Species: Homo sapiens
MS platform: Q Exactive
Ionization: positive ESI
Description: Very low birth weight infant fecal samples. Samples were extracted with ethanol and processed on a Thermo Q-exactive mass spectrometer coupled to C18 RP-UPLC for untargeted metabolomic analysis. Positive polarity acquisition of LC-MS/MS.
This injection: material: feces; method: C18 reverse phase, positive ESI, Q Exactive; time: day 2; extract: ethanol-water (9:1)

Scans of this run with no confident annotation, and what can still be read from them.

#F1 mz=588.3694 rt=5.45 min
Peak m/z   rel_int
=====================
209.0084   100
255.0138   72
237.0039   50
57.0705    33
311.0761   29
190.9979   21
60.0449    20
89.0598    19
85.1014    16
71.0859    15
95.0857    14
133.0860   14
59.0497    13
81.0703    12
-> Formula candidates: C30H55NO8P+, score 0.08. Low-mass fragments fit 95.0857 C7H11+, 89.0598 C4H9O2+, 85.1014 C6H13+, 81.0703 C6H9+, 71.0859 C5H11+, 60.0449 C2H6NO+, 59.0497 C3H7O+, 57.0705 C4H9+. Often a marker: 89.0598 (polyethylene glycol unit); isomers are possible.

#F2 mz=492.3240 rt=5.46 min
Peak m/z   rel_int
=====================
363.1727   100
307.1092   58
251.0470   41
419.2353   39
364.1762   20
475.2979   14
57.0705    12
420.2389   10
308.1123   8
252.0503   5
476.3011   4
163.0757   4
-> Tentatively bis(2,4-ditert-butylphenyl) hydrogen phosphate, CC(C)(C)c1ccc(OP(=O)(O)Oc2ccc(C(C)(C)C)cc2C(C)(C)C)c(C(C)(C)C)c1 (C28H43O4P, [M+NH4]+). Likely class: Organic phosphoric acids and derivatives.
Chance of each structure for C28H43O4P [M+NH4]+: bis(2,4-ditert-butylphenyl) hydrogen phosphate, CC(C)(C)c1ccc(OP(=O)(O)Oc2ccc(C(C)(C)C)cc2C(C)(C)C)c(C(C)(C)C)c1, p=64%; bis(2,6-ditert-butylphenyl) hydrogen phosphate, CC(C)(C)c1cccc(C(C)(C)C)c1OP(=O)(O)Oc1c(C(C)(C)C)cccc1C(C)(C)C, p=4%; bis(3,5-ditert-butylphenyl) hydrogen phosphate, CC(C)(C)c1cc(OP(=O)(O)Oc2cc(C(C)(C)C)cc(C(C)(C)C)c2)cc(C(C)(C)C)c1, p=3%; something else, p=29%
Annotated peaks: 475.2979: C28H44O4P+; 419.2353: C24H36O4P+; 363.1727: C20H28O4P+; 307.1092: C16H20O4P+; 251.0470: C12H12O4P+; 57.0705: C4H9+

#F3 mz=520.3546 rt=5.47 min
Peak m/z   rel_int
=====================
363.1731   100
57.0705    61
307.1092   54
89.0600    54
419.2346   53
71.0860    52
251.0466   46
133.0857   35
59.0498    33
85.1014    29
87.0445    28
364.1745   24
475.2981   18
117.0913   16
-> C30H51NO4P+; most likely C30H47O4P as [M+NH4]+. No structure assigned.
Chance of each structure for C30H47O4P [M+NH4]+: bis(2,4-ditert-butylphenyl) ethyl phosphate, CCOP(=O)(Oc1ccc(C(C)(C)C)cc1C(C)(C)C)Oc1ccc(C(C)(C)C)cc1C(C)(C)C, p=45%; something else, p=55%
Annotated peaks: 475.2981: C28H44O4P+; 419.2346: C24H36O4P+; 363.1731: C20H28O4P+; 307.1092: C16H20O4P+; 251.0466: C12H12O4P+; 85.1014: C6H13+; 71.0860: C5H11+; 59.0498: C3H7O+; 57.0705: C4H9+

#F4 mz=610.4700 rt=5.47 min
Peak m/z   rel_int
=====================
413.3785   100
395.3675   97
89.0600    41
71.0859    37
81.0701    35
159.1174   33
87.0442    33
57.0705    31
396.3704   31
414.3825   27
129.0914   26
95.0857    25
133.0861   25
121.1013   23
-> Ion formula probably C35H64NO7+.
Annotated peaks: 413.3785: C29H49O+; 159.1174: C12H15+; 129.0914: C7H13O2+; 121.1013: C9H13+; 95.0857: C7H11+; 87.0442: C4H7O2+; 81.0701: C6H9+; 71.0859: C5H11+; 57.0705: C4H9+

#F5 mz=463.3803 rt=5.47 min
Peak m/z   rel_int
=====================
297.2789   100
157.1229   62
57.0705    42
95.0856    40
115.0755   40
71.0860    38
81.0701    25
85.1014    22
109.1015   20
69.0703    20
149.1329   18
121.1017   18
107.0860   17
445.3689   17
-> C29H51O4+; most likely C29H50O4 as [M+H]+. No structure assigned. This scan alone may not settle the call.
Chance of each structure for C29H50O4 [M+H]+: CCC(CCC(C)C1CCC2C3COC(=O)C4CC(O)C(O)CC4(C)C3CCC12C)C(C)C, p=25%; 5alpha,6beta-dihydroxycholestan-3beta-yl acetate, CC(=O)OC1CCC2(C)C3CCC4(C)C(C(C)CCCC(C)C)CCC4C3CC(O)C2(O)C1, p=13%; CC(=O)OC1CC2C3CCC(C(C)CCCC(C)C)C3(C)CCC2C2(C)CCC(O)CC12O, p=4%; something else, p=58%
Annotated peaks: 445.3689: C29H49O3+; 297.2789: C19H37O2+; 157.1229: C9H17O2+; 149.1329: C11H17+; 121.1017: C9H13+; 115.0755: C6H11O2+; 109.1015: C8H13+; 107.0860: C8H11+; 95.0856: C7H11+; 85.1014: C6H13+; 81.0701: C6H9+; 71.0860: C5H11+; 69.0703: C5H9+; 57.0705: C4H9+

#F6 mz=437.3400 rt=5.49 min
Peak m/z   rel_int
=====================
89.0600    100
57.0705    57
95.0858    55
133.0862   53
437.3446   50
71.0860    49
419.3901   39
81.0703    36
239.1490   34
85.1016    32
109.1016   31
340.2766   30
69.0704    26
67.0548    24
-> Low-mass fragments fit 109.1016 C8H13+, 95.0858 C7H11+, 89.0600 C4H9O2+, 85.1016 C6H13+, 81.0703 C6H9+, 71.0860 C5H11+, 69.0704 C5H9+, 67.0548 C5H7+, 57.0705 C4H9+. Often a marker: 89.0600 (polyethylene glycol unit); isomers are possible.

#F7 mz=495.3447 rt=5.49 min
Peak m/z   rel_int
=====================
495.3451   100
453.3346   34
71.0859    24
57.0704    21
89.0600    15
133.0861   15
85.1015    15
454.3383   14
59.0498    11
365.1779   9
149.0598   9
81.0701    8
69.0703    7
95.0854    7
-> C30H48NaO4+; most likely C30H48O4 as [M+Na]+. No structure assigned.
Chance of each structure for C30H48O4 [M+Na]+: CC(=O)Oc1cccc(CC=C(C)CCCC(C)CCCC(C)CCCC(C)C)c1OC(C)=O, p=8%; CC(=O)Oc1ccc(CC=C(C)CCCC(C)CCCC(C)CCCC(C)C)cc1OC(C)=O, p=6%; CC(=O)Oc1ccc(OC(C)=O)c(CC=C(C)CCCC(C)CCCC(C)CCCC(C)C)c1, p=5%; something else, p=81%
Annotated peaks: 495.3451: precursor; 453.3346: C28H46NaO3+; 149.0598: C9H9O2+; 95.0854: C7H11+; 85.1015: C6H13+; 81.0701: C6H9+; 71.0859: C5H11+; 69.0703: C5H9+; 59.0498: C3H7O+; 57.0704: C4H9+

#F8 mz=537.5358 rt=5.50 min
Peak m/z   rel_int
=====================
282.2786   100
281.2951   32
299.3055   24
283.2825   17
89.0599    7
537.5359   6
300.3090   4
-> [M+H]+ of C34H68N2O2; a weak lead is N-[2-(hexadecanoylamino)ethyl]hexadecanamide, CCCCCCCCCCCCCCCC(=O)NCCNC(=O)CCCCCCCCCCCCCCC or something close to it. Likely class: Fatty Acyls.
Chance of each structure for C34H68N2O2 [M+H]+: N-[2-(hexadecanoylamino)ethyl]hexadecanamide, CCCCCCCCCCCCCCCC(=O)NCCNC(=O)CCCCCCCCCCCCCCC, p=67%; something else, p=33%
Annotated peaks: 537.5359: precursor; 299.3055: C18H39N2O+; 282.2786: C18H36NO+; 281.2951: C18H37N2+

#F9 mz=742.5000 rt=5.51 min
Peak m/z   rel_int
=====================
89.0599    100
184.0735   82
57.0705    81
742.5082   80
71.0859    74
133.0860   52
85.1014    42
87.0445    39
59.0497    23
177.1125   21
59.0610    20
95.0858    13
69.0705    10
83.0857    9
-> Low-mass fragments fit 95.0858 C7H11+, 89.0599 C4H9O2+, 87.0445 C4H7O2+, 85.1014 C6H13+, 83.0857 C6H11+, 71.0859 C5H11+, 69.0705 C5H9+, 59.0610 C2H7N2+, 59.0497 C3H7O+, 57.0705 C4H9+. Often a marker: 89.0599 (polyethylene glycol unit); isomers are possible.

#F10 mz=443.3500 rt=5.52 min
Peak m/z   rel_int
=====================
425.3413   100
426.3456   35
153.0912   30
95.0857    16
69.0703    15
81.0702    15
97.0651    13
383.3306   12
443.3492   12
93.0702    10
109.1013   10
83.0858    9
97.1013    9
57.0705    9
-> C29H47O3+; most likely C29H46O3 as [M+H]+. No structure assigned.
Chance of each structure for C29H46O3 [M+H]+: 7-Oxocholesteryl acetate, CC(=O)OC1CCC2(C)C(=CC(=O)C3C2CCC2(C)C(C(C)CCCC(C)C)CCC32)C1, p=24%; CC(=O)C1(O)CCC2(C)C(=CC(=O)C3C2CCC2(C)C(C(C)CCCC(C)C)CCC32)C1, p=4%; something else, p=72%
Annotated peaks: 443.3492: precursor; 425.3413: C29H45O2+; 383.3306: C27H43O+; 153.0912: C9H13O2+; 109.1013: C8H13+; 97.1013: C7H13+; 97.0651: C6H9O+; 95.0857: C7H11+; 93.0702: C7H9+; 83.0858: C6H11+; 81.0702: C6H9+; 69.0703: C5H9+; 57.0705: C4H9+

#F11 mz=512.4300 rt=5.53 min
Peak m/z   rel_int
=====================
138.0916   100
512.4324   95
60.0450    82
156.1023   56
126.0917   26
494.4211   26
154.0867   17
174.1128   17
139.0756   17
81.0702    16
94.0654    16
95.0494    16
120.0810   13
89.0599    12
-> Ion formula probably C30H58NO5+. This scan alone may not settle the call.
Annotated peaks: 512.4324: precursor; 494.4211: C30H56NO4+; 174.1128: C8H16NO3+; 156.1023: C8H14NO2+; 154.0867: C8H12NO2+; 139.0756: C8H11O2+; 95.0494: C6H7O+; 81.0702: C6H9+

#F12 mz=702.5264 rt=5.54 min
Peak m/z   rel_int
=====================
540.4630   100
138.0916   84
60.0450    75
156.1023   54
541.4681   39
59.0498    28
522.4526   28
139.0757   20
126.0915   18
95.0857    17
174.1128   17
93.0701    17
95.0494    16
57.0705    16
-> Formula candidates: C42H72NO7+, score 0.10. Low-mass fragments fit 95.0857 C7H11+, 93.0701 C7H9+, 60.0450 C2H6NO+, 59.0498 C3H7O+, 57.0705 C4H9+.

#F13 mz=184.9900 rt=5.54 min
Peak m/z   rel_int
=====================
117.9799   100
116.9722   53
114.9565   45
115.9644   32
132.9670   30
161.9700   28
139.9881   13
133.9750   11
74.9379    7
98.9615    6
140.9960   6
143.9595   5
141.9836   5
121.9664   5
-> Reads as inorganic or metal-containing ion.

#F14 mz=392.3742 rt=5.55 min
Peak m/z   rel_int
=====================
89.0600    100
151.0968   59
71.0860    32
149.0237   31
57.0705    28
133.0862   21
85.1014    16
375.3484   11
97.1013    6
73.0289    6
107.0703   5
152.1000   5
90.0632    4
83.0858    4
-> [M+NH4]+ of C22H46O4; a weak lead is 2-[2-(2-hexadecoxyethoxy)ethoxy]ethanol, CCCCCCCCCCCCCCCCOCCOCCOCCO or something close to it.
Chance of each structure for C22H46O4 [M+NH4]+: 2-[2-(2-hexadecoxyethoxy)ethoxy]ethanol, CCCCCCCCCCCCCCCCOCCOCCOCCO, p=51%; 2-[2-[2-(2-hexyldecoxy)ethoxy]ethoxy]ethanol, CCCCCCCCC(CCCCCC)COCCOCCOCCO, p=4%; CC(C)CCCCCCCCCCCCCOCCOCCOCCO (in silico), p=3%; something else, p=42%
Annotated peaks: 375.3484: C22H47O4+; 151.0968: C6H15O4+; 107.0703: C4H11O3+; 97.1013: C7H13+; 85.1014: C6H13+; 83.0858: C6H11+; 73.0289: C3H5O2+; 71.0860: C5H11+; 57.0705: C4H9+

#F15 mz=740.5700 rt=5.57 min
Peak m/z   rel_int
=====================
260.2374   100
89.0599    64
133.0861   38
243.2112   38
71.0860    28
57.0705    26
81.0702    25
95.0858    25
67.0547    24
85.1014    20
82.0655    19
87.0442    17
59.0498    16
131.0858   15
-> Formula candidates: C42H78NO9+, score 0.35. Low-mass fragments fit 131.0858 C10H11+, 95.0858 C7H11+, 89.0599 C4H9O2+, 87.0442 C4H7O2+, 85.1014 C6H13+, 82.0655 C5H8N+, 81.0702 C6H9+, 71.0860 C5H11+, 67.0547 C5H7+, 59.0498 C3H7O+, 57.0705 C4H9+. Often a marker: 89.0599 (polyethylene glycol unit); isomers are possible.

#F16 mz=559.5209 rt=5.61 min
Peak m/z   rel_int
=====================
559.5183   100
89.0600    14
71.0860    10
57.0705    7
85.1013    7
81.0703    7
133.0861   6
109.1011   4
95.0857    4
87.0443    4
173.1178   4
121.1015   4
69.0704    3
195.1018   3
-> Ion formula probably C34H68N2NaO2+. This ion alone may not settle the call.
Annotated peaks: 559.5183: precursor; 121.1015: C9H13+; 109.1011: C8H13+; 95.0857: C7H11+; 87.0443: C4H7O2+; 85.1013: C6H13+; 81.0703: C6H9+; 71.0860: C5H11+; 69.0704: C5H9+; 57.0705: C4H9+

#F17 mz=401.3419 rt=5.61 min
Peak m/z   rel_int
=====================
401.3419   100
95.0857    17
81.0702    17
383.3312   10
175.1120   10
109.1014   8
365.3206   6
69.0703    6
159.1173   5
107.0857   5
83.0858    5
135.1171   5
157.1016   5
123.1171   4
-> [M+H]+ of C27H44O2; probably 7-Oxocholesterol, CC(C)CCCC(C)C1CCC2C3C(=O)C=C4CC(O)CCC4(C)C3CCC12C or a near isomer. Likely class: Steroids and steroid derivatives.
Chance of each structure for C27H44O2 [M+H]+: 7-Oxocholesterol, CC(C)CCCC(C)C1CCC2C3C(=O)C=C4CC(O)CCC4(C)C3CCC12C, p=45%; CC(C)CCCC(C)C1CCC2C3C(=O)C4OC45CCCCC5(C)C3CCC12C, p=6%; 7-Dehydrocholesterol 5,6-oxide, CC(C)CCCC(C)C1CCC2C3=CC4OC45CC(O)CCC5(C)C3CCC21C, p=4%; something else, p=45%
Annotated peaks: 401.3419: precursor; 383.3312: C27H43O+; 365.3206: C27H41+; 175.1120: C12H15O+; 159.1173: C12H15+; 157.1016: C12H13+; 135.1171: C10H15+; 123.1171: C9H15+; 109.1014: C8H13+; 107.0857: C8H11+; 95.0857: C7H11+; 83.0858: C6H11+; 81.0702: C6H9+; 69.0703: C5H9+

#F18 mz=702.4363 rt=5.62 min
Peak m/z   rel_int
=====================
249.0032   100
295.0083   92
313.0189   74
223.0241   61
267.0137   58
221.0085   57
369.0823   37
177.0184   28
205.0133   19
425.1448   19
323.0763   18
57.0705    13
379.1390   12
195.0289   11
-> Formula candidates: C36H65NO10P+, score 0.20. Low-mass fragments fit 57.0705 C4H9+.

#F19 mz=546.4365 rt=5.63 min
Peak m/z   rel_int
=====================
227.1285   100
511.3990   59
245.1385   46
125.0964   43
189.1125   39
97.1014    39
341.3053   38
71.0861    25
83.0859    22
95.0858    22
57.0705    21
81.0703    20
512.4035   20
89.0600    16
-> C30H60NO7+; most likely C30H56O7 as [M+NH4]+. No structure assigned. Likely class: Glycerolipids.
Annotated peaks: 511.3990: C30H55O6+; 341.3053: C21H41O3+; 245.1385: C12H21O5+; 227.1285: C12H19O4+; 189.1125: C9H17O4+; 125.0964: C8H13O+; 97.1014: C7H13+; 95.0858: C7H11+; 83.0859: C6H11+; 81.0703: C6H9+; 71.0861: C5H11+; 57.0705: C4H9+

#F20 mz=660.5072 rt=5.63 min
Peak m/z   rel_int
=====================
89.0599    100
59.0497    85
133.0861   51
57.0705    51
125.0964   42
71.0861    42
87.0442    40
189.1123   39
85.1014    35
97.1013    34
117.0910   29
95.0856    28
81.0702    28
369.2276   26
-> Ion formula probably C36H70NO9+.
Annotated peaks: 189.1123: C9H17O4+; 125.0964: C8H13O+; 117.0910: C6H13O2+; 97.1013: C7H13+; 95.0856: C7H11+; 87.0442: C4H7O2+; 85.1014: C6H13+; 81.0702: C6H9+; 71.0861: C5H11+; 59.0497: C3H7O+; 57.0705: C4H9+

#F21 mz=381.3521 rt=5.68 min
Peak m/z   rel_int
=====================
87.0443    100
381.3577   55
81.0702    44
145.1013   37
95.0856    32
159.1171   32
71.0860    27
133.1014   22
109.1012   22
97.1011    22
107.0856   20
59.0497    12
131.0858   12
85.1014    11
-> Low-mass fragments fit 159.1171 C12H15+, 145.1013 C11H13+, 133.1014 C10H13+, 131.0858 C10H11+, 109.1012 C8H13+, 107.0856 C8H11+, 97.1011 C7H13+, 95.0856 C7H11+, 87.0443 C4H7O2+, 85.1014 C6H13+, 81.0702 C6H9+, 71.0860 C5H11+, 59.0497 C3H7O+.

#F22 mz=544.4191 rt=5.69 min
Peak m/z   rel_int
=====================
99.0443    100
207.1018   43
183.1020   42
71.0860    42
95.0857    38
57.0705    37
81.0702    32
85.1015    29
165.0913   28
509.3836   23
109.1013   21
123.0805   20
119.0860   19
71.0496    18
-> C30H58NO7+; most likely C30H54O7 as [M+NH4]+. No structure assigned.
Annotated peaks: 509.3836: C30H53O6+; 207.1018: C12H15O3+; 183.1020: C10H15O3+; 165.0913: C10H13O2+; 123.0805: C8H11O+; 119.0860: C9H11+; 109.1013: C8H13+; 99.0443: C5H7O2+; 95.0857: C7H11+; 85.1015: C6H13+; 81.0702: C6H9+; 71.0860: C5H11+; 71.0496: C4H7O+; 57.0705: C4H9+

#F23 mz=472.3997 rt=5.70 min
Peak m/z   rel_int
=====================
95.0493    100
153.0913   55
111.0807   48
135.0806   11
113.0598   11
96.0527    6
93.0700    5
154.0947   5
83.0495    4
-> Ion formula probably C27H54NO5+. This scan alone may not settle the call.
Annotated peaks: 153.0913: C9H13O2+; 135.0806: C9H11O+; 113.0598: C6H9O2+; 111.0807: C7H11O+; 95.0493: C6H7O+; 93.0700: C7H9+; 83.0495: C5H7O+

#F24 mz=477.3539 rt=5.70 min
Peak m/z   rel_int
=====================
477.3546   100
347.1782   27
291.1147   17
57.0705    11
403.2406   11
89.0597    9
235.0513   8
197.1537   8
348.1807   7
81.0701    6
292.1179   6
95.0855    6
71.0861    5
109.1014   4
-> Ion formula probably C27H50NaO5+. This scan alone may not settle the call.

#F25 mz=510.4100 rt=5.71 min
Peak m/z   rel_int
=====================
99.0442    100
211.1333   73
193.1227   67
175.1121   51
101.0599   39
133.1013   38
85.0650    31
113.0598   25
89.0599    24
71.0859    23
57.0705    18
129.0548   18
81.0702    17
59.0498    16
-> Low-mass fragments fit 133.1013 C10H13+, 89.0599 C4H9O2+, 81.0702 C6H9+, 71.0859 C5H11+, 59.0498 C3H7O+, 57.0705 C4H9+. Often a marker: 89.0599 (polyethylene glycol unit); isomers are possible.

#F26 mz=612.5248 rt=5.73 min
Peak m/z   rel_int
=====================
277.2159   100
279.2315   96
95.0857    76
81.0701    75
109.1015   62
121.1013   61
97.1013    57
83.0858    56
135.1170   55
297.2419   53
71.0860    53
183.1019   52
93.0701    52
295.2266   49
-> Ion formula probably C36H70NO6+.
Annotated peaks: 297.2419: C18H33O3+; 295.2266: C18H31O3+; 279.2315: C18H31O2+; 277.2159: C18H29O2+; 183.1019: C10H15O3+; 135.1170: C10H15+; 121.1013: C9H13+; 109.1015: C8H13+; 97.1013: C7H13+; 95.0857: C7H11+; 93.0701: C7H9+; 83.0858: C6H11+; 81.0701: C6H9+; 71.0860: C5H11+

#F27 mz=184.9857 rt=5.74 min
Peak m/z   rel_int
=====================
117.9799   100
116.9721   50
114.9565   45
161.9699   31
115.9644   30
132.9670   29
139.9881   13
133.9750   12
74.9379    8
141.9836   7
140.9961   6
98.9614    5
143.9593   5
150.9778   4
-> Reads as inorganic or metal-containing ion.

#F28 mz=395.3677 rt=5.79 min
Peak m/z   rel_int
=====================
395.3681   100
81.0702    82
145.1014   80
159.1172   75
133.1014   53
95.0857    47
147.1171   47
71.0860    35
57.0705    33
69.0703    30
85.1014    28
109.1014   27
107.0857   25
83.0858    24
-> C29H47+; most likely C29H50O2 as [M+H-2H2O]+. No structure assigned. Likely class: Steroids and steroid derivatives.
Annotated peaks: 395.3681: precursor; 159.1172: C12H15+; 147.1171: C11H15+; 145.1014: C11H13+; 133.1014: C10H13+; 109.1014: C8H13+; 107.0857: C8H11+; 95.0857: C7H11+; 85.1014: C6H13+; 83.0858: C6H11+; 81.0702: C6H9+; 71.0860: C5H11+; 69.0703: C5H9+; 57.0705: C4H9+

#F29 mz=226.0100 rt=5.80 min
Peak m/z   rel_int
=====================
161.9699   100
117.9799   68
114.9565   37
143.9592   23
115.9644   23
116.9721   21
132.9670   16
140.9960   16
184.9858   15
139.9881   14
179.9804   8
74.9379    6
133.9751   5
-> Reads as inorganic or metal-containing ion.
